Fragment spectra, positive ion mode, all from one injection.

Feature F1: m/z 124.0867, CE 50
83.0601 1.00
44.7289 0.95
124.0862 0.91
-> Best ion formula, uncertain: C6H10N3+. This scan alone may not settle the call. Eluted at 18.3 min.
Annotated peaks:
124.0862: C6H10N3+ (precursor)
83.0601: C4H7N2+

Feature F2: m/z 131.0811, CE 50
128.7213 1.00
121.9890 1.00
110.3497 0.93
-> Ion formula C5H11N2O2+; adduct and structure open. This scan alone may not settle the call. The spectrum may be mixed. Eluted at 18.8 min.

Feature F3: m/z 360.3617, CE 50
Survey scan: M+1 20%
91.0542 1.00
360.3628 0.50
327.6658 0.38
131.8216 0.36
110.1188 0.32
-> Ion formula C25H46N+; adduct and structure open. This scan alone may not settle the call. Eluted at 18.4 min.

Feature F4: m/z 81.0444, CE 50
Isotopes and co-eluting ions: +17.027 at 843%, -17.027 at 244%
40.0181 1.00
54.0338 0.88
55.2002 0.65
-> Ion formula C4H5N2+; adduct and structure open. Eluted at 18.6 min.
Annotated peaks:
54.0338: C3H4N+
40.0181: C2H2N+

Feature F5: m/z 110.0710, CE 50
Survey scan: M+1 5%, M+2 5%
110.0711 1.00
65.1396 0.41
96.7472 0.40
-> Ion formula C5H8N3+; adduct and structure open. This scan alone may not settle the call. Eluted at 18.6 min.

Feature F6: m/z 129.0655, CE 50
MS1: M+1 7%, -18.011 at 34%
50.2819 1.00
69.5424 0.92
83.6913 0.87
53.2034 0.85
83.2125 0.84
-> Best ion formula, uncertain: C5H9N2O2+. This scan alone may not settle the call. Much of the strong signal is not assigned to this ion. Eluted at 18.6 min.

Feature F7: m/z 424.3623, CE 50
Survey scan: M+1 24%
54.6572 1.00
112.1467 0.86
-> Best ion formula, uncertain: C22H50NO6+. This scan alone may not settle the call. Much of the strong signal is not assigned to this ion. Eluted at 18.5 min.

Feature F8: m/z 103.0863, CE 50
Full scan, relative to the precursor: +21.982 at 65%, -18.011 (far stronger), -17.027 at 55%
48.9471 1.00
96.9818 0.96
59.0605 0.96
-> Best ion formula, uncertain: C4H11N2O+. This ion alone may not settle the call. Eluted at 18.5 min.

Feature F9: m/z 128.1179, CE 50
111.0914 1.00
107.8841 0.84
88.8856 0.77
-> Likely formula C6H13N3 ([M+H]+, ion C6H14N3+). Much of the strong signal is not assigned to this ion. The spectrum may be mixed. Eluted at 18.3 min.

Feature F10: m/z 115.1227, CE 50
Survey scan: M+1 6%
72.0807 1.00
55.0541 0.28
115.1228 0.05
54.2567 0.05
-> Likely formula C6H14N2 ([M+H]+, ion C6H15N2+). Eluted at 18.4 min.
Annotated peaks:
115.1228: C6H15N2+ (precursor)
72.0807: C4H10N+
55.0541: C4H7+
Ranked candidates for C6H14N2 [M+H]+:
2,4,5-trimethylimidazolidine, CC1NC(C)C(C)N1: 0.05
2-methyl-1,3-diazepane, CC1NCCCCN1: 0.04
N'-ethenylbutane-1,4-diamine, C=CNCCCCN: 0.04
2-(aziridin-1-yl)-2-methylpropan-1-amine, CC(C)(CN)N1CC1: 0.03
not listed: 0.84

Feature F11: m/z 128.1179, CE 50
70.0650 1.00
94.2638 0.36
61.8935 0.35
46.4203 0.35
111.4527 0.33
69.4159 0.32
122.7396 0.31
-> Ion formula C6H14N3+; adduct and structure open. This scan alone may not settle the call. Much of the strong signal is not assigned to this ion. The spectrum may be mixed. Eluted at 18.8 min.

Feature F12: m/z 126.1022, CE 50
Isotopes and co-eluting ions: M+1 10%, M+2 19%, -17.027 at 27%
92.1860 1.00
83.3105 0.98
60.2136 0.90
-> Best ion formula, uncertain: C6H12N3+. This ion alone may not settle the call. Much of the strong signal is not assigned to this ion. Eluted at 18.6 min.

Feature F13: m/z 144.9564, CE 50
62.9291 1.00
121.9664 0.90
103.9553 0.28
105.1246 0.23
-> Likely inorganic or metal-containing ion. The spectrum may be mixed. Eluted at 18.5 min.

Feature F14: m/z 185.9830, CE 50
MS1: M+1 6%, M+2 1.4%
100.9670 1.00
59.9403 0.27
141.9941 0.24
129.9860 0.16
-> Likely inorganic or metal-containing ion. This scan alone may not settle the call. Eluted at 18.5 min.

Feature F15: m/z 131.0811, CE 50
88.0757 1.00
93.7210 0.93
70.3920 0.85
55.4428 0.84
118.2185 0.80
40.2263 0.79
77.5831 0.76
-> Ion formula C5H11N2O2+; adduct and structure open. This scan alone may not settle the call. Much of the strong signal is not assigned to this ion. The spectrum may be mixed. Eluted at 18.3 min.

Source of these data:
Acquired on: Thermo Orbitrap Exploris 240
Run details: run type: blank
Data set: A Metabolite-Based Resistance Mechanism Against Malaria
